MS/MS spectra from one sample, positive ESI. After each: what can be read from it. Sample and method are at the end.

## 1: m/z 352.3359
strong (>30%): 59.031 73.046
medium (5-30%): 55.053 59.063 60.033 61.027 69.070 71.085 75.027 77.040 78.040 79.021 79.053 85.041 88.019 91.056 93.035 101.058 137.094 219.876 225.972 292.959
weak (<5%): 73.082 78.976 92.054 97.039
Low-mass fragments fit 79.053 C6H7+, 71.085 C5H11+, 69.070 C5H9+, 55.053 C4H7+. RT = 22.6 min

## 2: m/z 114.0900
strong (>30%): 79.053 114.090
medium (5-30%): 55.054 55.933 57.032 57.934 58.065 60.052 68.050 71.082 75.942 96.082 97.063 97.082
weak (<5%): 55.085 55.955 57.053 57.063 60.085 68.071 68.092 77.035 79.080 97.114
C6H12NO+; most likely C6H11NO as [M+H]+. No structure assigned. RT = 22.9 min

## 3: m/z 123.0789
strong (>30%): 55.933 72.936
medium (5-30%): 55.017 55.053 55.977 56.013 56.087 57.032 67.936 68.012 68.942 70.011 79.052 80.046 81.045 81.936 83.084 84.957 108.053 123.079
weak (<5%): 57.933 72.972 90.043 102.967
Best ion formula, uncertain: C8H11O+. A better scan would help confirm this. Some main peaks are unassigned, so the spectrum may be mixed. RT = 23.1 min

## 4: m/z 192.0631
strong (>30%): 65.038 [C5H5+] 77.038 [C6H5+] 121.027 [C7H5O2+ loss of C3H5NO]
medium (5-30%): 56.940 58.961 60.986 65.061 75.022 79.052 80.025 [C5H4O+•] 81.895 85.065 93.031 95.046 102.032 105.069 [C8H9+ loss of C2HNO3] 108.051 115.054 [C9H7+ loss of CH3NO3]
weak (<5%): 55.940 59.000 65.072 65.924 85.116 93.922 179.070 186.137
Best ion formula, uncertain: C10H10NO3+. A better scan would help confirm this. RT = 23.9 min

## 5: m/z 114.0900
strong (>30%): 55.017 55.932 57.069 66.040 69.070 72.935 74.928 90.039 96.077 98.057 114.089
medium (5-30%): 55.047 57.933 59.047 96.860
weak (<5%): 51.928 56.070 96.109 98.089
Best ion formula, uncertain: C6H12NO+. A better scan would help confirm this. Some main peaks are unassigned, so the spectrum may be mixed. RT = 23.9 min

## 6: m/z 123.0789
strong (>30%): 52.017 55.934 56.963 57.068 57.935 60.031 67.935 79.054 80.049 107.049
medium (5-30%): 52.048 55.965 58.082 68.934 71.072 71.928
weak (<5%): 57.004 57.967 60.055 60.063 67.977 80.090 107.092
Best ion formula, uncertain: C8H11O+. A better scan would help confirm this. Some main peaks are unassigned, so the spectrum may be mixed. RT = 24.1 min

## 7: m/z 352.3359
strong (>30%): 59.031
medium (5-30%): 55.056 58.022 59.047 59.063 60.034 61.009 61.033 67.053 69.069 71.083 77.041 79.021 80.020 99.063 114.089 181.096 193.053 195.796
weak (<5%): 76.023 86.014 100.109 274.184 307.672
Low-mass fragments fit 69.069 C5H9+, 67.053 C5H7+. RT = 24.1 min

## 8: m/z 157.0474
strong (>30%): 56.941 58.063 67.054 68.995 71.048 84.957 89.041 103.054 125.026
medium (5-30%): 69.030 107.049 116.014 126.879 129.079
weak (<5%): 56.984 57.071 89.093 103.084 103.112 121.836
Losses from the precursor: C3H2O3 to 71.048. Low-mass fragments fit 107.049 C7H7O+. RT = 24.2 min

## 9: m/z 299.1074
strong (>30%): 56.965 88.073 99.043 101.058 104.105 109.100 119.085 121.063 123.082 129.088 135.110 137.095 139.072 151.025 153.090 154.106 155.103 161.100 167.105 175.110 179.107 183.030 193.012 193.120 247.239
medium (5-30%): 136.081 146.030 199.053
Best ion formula, uncertain: C12H20NaO7+. The call may need more than this one scan. RT = 24.4 min

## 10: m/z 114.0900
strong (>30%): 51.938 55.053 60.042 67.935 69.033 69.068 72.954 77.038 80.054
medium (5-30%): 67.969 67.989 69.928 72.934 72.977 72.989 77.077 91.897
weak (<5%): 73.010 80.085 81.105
Best ion formula, uncertain: C6H12NO+. Some main peaks are unassigned, so the spectrum may be mixed. RT = 24.7 min

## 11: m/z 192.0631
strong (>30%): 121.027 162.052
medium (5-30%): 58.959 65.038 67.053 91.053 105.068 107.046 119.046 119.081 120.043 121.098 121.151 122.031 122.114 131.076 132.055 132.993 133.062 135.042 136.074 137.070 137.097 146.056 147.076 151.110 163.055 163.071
Ion formula C10H10NO3+; adduct and structure open. A better scan would help confirm this. RT = 24.8 min

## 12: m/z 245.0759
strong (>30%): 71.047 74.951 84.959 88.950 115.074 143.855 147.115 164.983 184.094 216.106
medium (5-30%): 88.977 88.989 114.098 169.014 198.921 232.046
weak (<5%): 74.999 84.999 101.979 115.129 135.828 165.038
Best ion formula, uncertain: C12H14NaO4+. A better scan would help confirm this. Some main peaks are unassigned, so the spectrum may be mixed. RT = 24.9 min

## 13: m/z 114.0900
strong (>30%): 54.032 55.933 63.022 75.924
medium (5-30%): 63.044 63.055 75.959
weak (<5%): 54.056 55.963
Best ion formula, uncertain: C6H12NO+. Some main peaks are unassigned, so the spectrum may be mixed. RT = 25.1 min

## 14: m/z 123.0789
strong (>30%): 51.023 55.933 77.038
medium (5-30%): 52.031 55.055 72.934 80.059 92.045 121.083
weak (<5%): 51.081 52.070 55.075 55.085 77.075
C8H11O+; most likely C8H10O as [M+H]+. No structure assigned. Some main peaks are unassigned, so the spectrum may be mixed. RT = 25.6 min

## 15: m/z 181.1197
strong (>30%): 55.053 [C4H7+] 67.054 [C5H7+] 69.068 79.052 84.959 91.056 93.070 [C7H9+ loss of C4H8O2] 95.084 [C7H11+ loss of C4H6O2] 105.069 [C8H9+ loss of C3H8O2] 123.079 [C8H11O+ loss of C3H6O] 135.116 [C10H15+ loss of CH2O2] 139.074 [C8H11O2+ loss of C3H6]
medium (5-30%): 57.032 [C3H5O+] 57.071 73.022 81.034 81.067 85.028 [C4H5O2+ loss of C7H12] 96.041 106.071 107.083 121.099 [C9H13+ loss of C2H4O2] 123.114 124.082 139.111 [C9H15O+ loss of C2H2O] 145.063 153.124 181.119 [precursor]
C11H17O2+; most likely C11H16O2 as [M+H]+. No structure assigned. A better scan would help confirm this. RT = 25.7 min

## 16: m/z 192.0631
strong (>30%): 119.047 121.027 [C7H5O2+ loss of C3H5NO] 162.054 [C9H8NO2+ loss of CH2O]
medium (5-30%): 55.053 [C4H7+] 56.963 58.063 58.958 72.041 77.038 [C6H5+] 91.053 [C7H7+] 107.047 109.061 110.106 115.053 [C9H7+ loss of CH3NO3] 120.041 121.065 [C8H9O+ loss of C2HNO2] 131.045 133.100 134.058 135.043 [C8H7O2+ loss of C2H3NO] 135.077 136.888 138.061 147.077 147.115 164.068 175.096 192.063 [precursor]
Best ion formula, uncertain: C10H10NO3+. A better scan would help confirm this. RT = 25.8 min

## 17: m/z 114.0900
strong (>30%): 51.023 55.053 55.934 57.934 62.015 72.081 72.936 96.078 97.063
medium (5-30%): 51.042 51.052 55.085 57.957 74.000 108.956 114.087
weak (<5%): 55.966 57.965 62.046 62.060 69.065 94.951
Best ion formula, uncertain: C6H12NO+. RT = 26.0 min

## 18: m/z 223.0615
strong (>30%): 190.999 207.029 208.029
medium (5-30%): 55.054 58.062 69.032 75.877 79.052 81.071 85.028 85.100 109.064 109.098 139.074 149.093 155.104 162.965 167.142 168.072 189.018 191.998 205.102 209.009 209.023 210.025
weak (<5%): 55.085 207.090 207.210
Low-mass fragments fit 85.100 C6H13+, 85.028 C4H5O2+, 55.054 C4H7+. RT = 26.1 min

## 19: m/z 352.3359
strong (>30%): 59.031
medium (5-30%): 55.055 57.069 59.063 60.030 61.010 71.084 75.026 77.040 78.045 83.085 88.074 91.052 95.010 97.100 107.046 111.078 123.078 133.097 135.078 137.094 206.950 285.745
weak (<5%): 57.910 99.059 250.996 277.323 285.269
Low-mass fragments fit 97.100 C7H13+, 88.074 C4H10NO+, 83.085 C6H11+, 71.084 C5H11+, 57.069 C4H9+. RT = 26.2 min

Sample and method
Instrument: 6520 Quadrupole Time-of-Flight LC/MS
Run type: blank
Study: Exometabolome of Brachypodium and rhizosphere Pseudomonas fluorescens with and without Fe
